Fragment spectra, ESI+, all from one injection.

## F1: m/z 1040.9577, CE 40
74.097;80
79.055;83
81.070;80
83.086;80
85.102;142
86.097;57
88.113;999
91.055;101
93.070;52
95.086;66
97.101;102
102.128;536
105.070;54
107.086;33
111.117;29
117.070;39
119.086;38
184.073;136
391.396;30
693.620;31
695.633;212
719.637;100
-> Ion formula probably C67H126NO6+. tR 1004 s.
Peaks:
79.055 C6H7+
81.070 C6H9+
83.086 C6H11+
85.102 C6H13+
91.055 C7H7+
93.070 C7H9+
95.086 C7H11+
97.101 C7H13+
105.070 C8H9+
184.073 C9H12O4+•
695.633 C47H83O3+

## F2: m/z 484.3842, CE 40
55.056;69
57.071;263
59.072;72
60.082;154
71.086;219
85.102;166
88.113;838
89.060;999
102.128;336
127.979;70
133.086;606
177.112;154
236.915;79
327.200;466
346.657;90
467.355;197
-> Ion formula probably C24H54NO8+. tR 1003 s.
Peaks:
57.071 C4H9+
71.086 C5H11+
85.102 C6H13+
89.060 C4H9O2+
133.086 C6H13O3+
177.112 C8H17O4+
327.200 C14H31O8+

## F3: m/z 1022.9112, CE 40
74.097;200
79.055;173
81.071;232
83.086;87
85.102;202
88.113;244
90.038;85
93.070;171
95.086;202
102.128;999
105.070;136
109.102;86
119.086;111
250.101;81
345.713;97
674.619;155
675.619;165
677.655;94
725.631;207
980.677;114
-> Ion formula probably C66H120NO6+. A better scan would help confirm this. tR 1004 s.
Peaks:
79.055 C6H7+
81.071 C6H9+
83.086 C6H11+
85.102 C6H13+
93.070 C7H9+
95.086 C7H11+
105.070 C8H9+
109.102 C8H13+
119.086 C9H11+
674.619 C44H82O4+•
675.619 C43H81NO4+•
725.631 C47H83NO4+•

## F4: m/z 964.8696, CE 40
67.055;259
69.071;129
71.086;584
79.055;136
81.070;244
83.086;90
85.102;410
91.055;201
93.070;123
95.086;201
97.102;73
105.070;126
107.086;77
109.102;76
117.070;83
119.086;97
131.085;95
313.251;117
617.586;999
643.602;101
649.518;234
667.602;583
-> Likely formula C63H110O5 ([M+NH4]+, ion C63H114NO5+). Class: Glycerolipids. tR 1002 s.
Peaks:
67.055 C5H7+
69.071 C5H9+
71.086 C5H11+
79.055 C6H7+
81.070 C6H9+
83.086 C6H11+
85.102 C6H13+
91.055 C7H7+
93.070 C7H9+
95.086 C7H11+
97.102 C7H13+
105.070 C8H9+
107.086 C8H11+
109.102 C8H13+
117.070 C9H9+
119.086 C9H11+
131.085 C10H11+
617.586 C41H77O3+
643.602 C43H79O3+
667.602 C45H79O3+

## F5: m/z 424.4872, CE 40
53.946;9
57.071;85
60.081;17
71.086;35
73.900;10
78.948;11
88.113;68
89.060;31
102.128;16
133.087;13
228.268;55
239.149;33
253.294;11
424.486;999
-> Low-mass fragments fit 133.087 C6H13O3+, 102.128 C6H16N+, 89.060 C4H9O2+, 88.113 C5H14N+, 71.086 C5H11+, 60.081 C3H10N+, 57.071 C4H9+. No formula scored well. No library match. tR 1003 s.

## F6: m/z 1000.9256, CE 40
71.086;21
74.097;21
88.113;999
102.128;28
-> Ion formula probably C64H122NO6+. tR 1002 s.

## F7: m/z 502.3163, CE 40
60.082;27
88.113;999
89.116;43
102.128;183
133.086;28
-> Ion formula probably C29H44NO6+. This spectrum alone may not be enough to confirm it. The spectrum may be mixed. tR 1005 s.

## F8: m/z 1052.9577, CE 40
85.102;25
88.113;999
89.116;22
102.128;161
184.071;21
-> Low-mass fragments fit 102.128 C6H16N+, 88.113 C5H14N+. No formula scored well. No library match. tR 1002 s.

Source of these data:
Organism: Mus musculus
Instrument: Thermo Q Exactive Plus Orbitrap
Genotype: Fgf21 floxed control (wild type)
Treatment: sham surgery (control)
Material: heart
Method: positive ion mode, reversed phase C18
Time: 3 days post-surgery
Sample metadata: sample source: Heart
Dataset: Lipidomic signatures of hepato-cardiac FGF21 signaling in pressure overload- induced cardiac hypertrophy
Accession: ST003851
